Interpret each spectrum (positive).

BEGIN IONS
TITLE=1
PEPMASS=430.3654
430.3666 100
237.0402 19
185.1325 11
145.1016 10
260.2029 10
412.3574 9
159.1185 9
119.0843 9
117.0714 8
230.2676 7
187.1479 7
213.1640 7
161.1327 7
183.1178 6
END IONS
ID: Neutral losses: H2O to 412.3574. Small ions: 161.1327 C12H17+, 145.1016 C11H13+. Observed at 10.7 min. Collision energy 15.

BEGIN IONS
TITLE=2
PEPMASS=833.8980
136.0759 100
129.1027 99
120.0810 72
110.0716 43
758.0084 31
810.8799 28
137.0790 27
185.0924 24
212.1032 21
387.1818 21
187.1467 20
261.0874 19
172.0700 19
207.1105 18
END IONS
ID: Small ions: 120.0810 C8H10N+. Often a marker: 120.0810 (phenylalanine immonium); isomers are possible. The spectrum may be mixed. Observed at 10.6 min. Collision energy 15.

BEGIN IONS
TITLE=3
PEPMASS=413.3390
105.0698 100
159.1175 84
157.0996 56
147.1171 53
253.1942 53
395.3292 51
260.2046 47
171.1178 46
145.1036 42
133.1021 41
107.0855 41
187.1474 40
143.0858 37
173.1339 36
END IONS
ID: Tentative composition C28H45O2+. (p = 0.84). Observed at 11.9 min. Collision energy 15.
Ranked candidates for C28H44O2 [M+H]+: 1alpha-hydroxyvitamin D2, C=C1C(=CC=C2CCCC3(C)C2CCC3C(C)C=CC(C)C(C)C)CC(O)CC1O 30% | none of these 70%

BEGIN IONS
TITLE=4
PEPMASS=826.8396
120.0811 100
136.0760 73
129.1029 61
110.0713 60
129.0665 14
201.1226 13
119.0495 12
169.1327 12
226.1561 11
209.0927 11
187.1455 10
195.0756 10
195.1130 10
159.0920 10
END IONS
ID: Small ions: 159.0920 C10H11N2+, 120.0811 C8H10N+. Often a marker: 120.0811 (phenylalanine immonium); isomers are possible. The spectrum may be mixed. Observed at 10.3 min. Collision energy 15.

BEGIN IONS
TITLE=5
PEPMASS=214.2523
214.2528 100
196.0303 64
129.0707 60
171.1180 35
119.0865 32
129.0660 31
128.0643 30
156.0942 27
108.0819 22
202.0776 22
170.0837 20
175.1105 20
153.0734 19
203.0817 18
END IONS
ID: No confident match or formula. Observed at 11.7 min. Collision energy 15.

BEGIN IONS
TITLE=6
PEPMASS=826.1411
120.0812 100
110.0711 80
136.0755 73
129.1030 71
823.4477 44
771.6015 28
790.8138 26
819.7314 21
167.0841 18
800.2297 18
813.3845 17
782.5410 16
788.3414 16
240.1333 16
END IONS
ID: Small ions: 129.1030 C6H13N2O+, 120.0812 C8H10N+. Often a marker: 120.0812 (phenylalanine immonium); isomers are possible. The spectrum may be mixed. Observed at 10.8 min. Collision energy 15.

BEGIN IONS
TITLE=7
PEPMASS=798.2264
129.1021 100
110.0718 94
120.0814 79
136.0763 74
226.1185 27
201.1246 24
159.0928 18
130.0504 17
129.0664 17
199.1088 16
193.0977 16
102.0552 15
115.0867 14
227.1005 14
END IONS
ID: Small ions: 130.0504 C5H8NO3+, 120.0814 C8H10N+, 115.0867 C5H11N2O+, 102.0552 C4H8NO2+. Often a marker: 120.0814 (phenylalanine immonium); isomers are possible. The spectrum may be mixed. Observed at 10.3 min. Collision energy 15.

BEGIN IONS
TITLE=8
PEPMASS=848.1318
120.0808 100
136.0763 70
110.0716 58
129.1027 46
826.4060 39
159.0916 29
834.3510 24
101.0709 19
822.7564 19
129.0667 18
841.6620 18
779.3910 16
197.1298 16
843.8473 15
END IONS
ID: Small ions: 159.0916 C10H11N2+, 120.0808 C8H10N+, 101.0709 C4H9N2O+. Often a marker: 159.0916 (tryptophan immonium), 120.0808 (phenylalanine immonium); isomers are possible. The spectrum may be mixed. Observed at 10.6 min. Collision energy 15.

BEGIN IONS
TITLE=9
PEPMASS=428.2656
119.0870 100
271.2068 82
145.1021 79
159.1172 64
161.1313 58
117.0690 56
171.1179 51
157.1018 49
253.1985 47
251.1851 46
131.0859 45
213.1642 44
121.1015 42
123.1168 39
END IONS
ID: Small ions: 171.1179 C13H15+, 159.1172 C12H15+, 157.1018 C12H13+, 145.1021 C11H13+, 131.0859 C10H11+. Observed at 11.3 min. Collision energy 15.

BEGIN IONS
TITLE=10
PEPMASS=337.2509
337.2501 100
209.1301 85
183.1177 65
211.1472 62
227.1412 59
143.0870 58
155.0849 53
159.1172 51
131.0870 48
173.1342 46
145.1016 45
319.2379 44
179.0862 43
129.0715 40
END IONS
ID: Small ions: 159.1172 C12H15+, 145.1016 C11H13+. Observed at 10.5 min. Collision energy 15.

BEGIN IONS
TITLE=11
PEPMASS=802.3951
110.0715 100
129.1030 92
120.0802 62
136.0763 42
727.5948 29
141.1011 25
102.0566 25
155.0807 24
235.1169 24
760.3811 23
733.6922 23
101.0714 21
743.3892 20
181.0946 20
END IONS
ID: Small ions: 129.1030 C6H13N2O+, 101.0714 C4H9N2O+. The spectrum may be mixed. Observed at 10.2 min. Collision energy 15.

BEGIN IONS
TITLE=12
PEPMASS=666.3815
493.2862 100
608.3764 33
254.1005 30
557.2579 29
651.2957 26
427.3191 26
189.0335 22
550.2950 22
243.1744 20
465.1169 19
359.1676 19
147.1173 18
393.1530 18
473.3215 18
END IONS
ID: Small ions: 147.1173 C11H15+. Observed at 11.8 min. Collision energy 15.

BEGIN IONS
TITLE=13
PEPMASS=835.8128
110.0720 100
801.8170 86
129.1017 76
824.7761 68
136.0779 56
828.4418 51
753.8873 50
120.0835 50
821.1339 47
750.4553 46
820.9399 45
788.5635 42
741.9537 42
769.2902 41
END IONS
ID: Unknown. The spectrum may be mixed. Observed at 10.8 min. Collision energy 15.

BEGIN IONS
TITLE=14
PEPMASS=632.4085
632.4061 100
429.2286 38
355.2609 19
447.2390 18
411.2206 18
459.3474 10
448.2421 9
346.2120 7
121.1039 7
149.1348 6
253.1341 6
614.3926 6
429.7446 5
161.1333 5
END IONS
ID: Small ions: 161.1333 C12H17+. The spectrum may be mixed. Observed at 11.2 min. Collision energy 15.

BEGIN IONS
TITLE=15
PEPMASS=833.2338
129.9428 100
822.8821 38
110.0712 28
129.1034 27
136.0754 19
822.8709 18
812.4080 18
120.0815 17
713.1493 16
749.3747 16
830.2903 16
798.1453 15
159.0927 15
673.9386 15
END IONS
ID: Small ions: 129.1034 C6H13N2O+, 120.0815 C8H10N+. Often a marker: 120.0815 (phenylalanine immonium); isomers are possible. The spectrum may be mixed. Observed at 11.2 min. Collision energy 15.

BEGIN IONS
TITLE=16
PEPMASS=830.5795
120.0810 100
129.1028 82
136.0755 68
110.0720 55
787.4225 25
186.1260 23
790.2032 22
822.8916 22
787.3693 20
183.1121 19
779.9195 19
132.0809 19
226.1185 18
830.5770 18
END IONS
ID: Small ions: 132.0809 C9H10N+, 120.0810 C8H10N+. Often a marker: 120.0810 (phenylalanine immonium); isomers are possible. The spectrum may be mixed. Observed at 10.7 min. Collision energy 15.

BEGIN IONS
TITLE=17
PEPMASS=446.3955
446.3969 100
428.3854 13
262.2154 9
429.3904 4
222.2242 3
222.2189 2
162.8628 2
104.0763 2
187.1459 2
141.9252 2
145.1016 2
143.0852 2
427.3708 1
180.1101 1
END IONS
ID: Tentative composition C29H52NO2+. This scan alone may not settle the call. Observed at 11.0 min. Collision energy 15.

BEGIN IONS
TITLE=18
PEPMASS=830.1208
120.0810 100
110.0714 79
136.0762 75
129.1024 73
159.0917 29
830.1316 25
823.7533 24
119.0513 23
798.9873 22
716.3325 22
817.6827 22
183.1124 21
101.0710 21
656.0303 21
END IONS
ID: Small ions: 159.0917 C10H11N2+, 120.0810 C8H10N+, 101.0710 C4H9N2O+. Often a marker: 159.0917 (tryptophan immonium), 120.0810 (phenylalanine immonium); isomers are possible. The spectrum may be mixed. Observed at 10.8 min. Collision energy 15.

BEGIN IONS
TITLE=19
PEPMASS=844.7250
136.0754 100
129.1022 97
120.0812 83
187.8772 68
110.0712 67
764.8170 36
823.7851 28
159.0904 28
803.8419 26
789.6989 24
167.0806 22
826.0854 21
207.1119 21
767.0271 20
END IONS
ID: Small ions: 120.0812 C8H10N+. Often a marker: 120.0812 (phenylalanine immonium); isomers are possible. The spectrum may be mixed. Observed at 10.8 min. Collision energy 15.

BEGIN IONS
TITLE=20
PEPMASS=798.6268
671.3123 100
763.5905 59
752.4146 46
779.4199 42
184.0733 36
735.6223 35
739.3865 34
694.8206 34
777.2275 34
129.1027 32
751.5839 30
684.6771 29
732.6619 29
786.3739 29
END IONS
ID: Neutral losses: H2O + NH3 to 763.5905. The spectrum may be mixed. Observed at 11.4 min. Collision energy 15.

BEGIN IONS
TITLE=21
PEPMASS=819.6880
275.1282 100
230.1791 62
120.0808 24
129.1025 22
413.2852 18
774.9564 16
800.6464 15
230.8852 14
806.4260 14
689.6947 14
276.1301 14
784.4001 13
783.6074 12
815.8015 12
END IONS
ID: Small ions: 120.0808 C8H10N+. Often a marker: 120.0808 (phenylalanine immonium); isomers are possible. The spectrum may be mixed. Observed at 11.3 min. Collision energy 15.

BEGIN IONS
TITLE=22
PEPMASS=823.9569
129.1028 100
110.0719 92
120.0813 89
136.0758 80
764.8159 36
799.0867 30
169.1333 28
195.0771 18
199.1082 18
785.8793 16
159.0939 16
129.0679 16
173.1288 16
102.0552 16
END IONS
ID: Small ions: 120.0813 C8H10N+, 102.0552 C4H8NO2+. Often a marker: 120.0813 (phenylalanine immonium); isomers are possible. The spectrum may be mixed. Observed at 10.3 min. Collision energy 15.

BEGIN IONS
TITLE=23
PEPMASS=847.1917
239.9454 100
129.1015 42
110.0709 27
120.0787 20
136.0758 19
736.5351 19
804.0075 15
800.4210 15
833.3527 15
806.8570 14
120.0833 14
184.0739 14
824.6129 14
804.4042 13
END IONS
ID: Small ions: 110.0709 C5H8N3+. Often a marker: 110.0709 (histidine immonium); isomers are possible. The spectrum may be mixed. Observed at 11.3 min. Collision energy 15.

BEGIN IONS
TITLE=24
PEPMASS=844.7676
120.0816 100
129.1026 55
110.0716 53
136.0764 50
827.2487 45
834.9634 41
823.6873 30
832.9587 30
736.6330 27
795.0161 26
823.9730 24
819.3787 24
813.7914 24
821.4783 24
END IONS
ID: Small ions: 136.0764 C8H10NO+, 120.0816 C8H10N+. Often a marker: 136.0764 (tyrosine immonium), 120.0816 (phenylalanine immonium); isomers are possible. The spectrum may be mixed. Observed at 11.2 min. Collision energy 15.

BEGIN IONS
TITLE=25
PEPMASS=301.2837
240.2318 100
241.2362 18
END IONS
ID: Likely lauramidopropyl dimethylamine oxide, CCCCCCCCCCCC(=O)NCCC[N+](C)(C)[O-] or a close isomer (C17H36N2O2, [M+H]+). Likely class: Fatty Acyls. (p = 0.76). Observed at 11.4 min. Collision energy 15.
Ranked candidates for C17H36N2O2 [M+H]+: lauramidopropyl dimethylamine oxide, CCCCCCCCCCCC(=O)NCCC[N+](C)(C)[O-] 76% | none of these 24%

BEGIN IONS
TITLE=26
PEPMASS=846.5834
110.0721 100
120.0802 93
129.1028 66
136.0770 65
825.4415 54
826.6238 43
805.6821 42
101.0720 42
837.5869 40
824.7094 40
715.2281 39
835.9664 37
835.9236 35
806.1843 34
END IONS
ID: Small ions: 136.0770 C8H10NO+, 101.0720 C4H9N2O+. Often a marker: 136.0770 (tyrosine immonium); isomers are possible. The spectrum may be mixed. Observed at 11.0 min. Collision energy 15.

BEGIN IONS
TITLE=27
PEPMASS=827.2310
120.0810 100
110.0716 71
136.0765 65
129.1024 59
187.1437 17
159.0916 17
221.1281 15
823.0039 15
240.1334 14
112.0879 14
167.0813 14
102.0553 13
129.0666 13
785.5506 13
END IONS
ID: Small ions: 159.0916 C10H11N2+, 136.0765 C8H10NO+, 120.0810 C8H10N+, 102.0553 C4H8NO2+. Often a marker: 159.0916 (tryptophan immonium), 136.0765 (tyrosine immonium), 120.0810 (phenylalanine immonium); isomers are possible. The spectrum may be mixed. Observed at 10.4 min. Collision energy 15.

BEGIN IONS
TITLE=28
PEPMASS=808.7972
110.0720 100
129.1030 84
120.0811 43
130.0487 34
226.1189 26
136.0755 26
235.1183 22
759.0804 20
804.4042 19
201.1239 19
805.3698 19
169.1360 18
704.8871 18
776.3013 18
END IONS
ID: Small ions: 129.1030 C6H13N2O+, 120.0811 C8H10N+. Often a marker: 120.0811 (phenylalanine immonium); isomers are possible. The spectrum may be mixed. Observed at 10.2 min. Collision energy 15.

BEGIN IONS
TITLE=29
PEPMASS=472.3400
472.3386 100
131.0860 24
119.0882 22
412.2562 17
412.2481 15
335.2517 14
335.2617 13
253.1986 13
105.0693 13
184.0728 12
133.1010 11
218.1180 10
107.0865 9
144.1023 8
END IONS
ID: Small ions: 133.1010 C10H13+, 131.0860 C10H11+, 107.0865 C8H11+. Observed at 12.3 min. Collision energy 15.

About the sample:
Acquired on: Waters SYNAPT G2-S
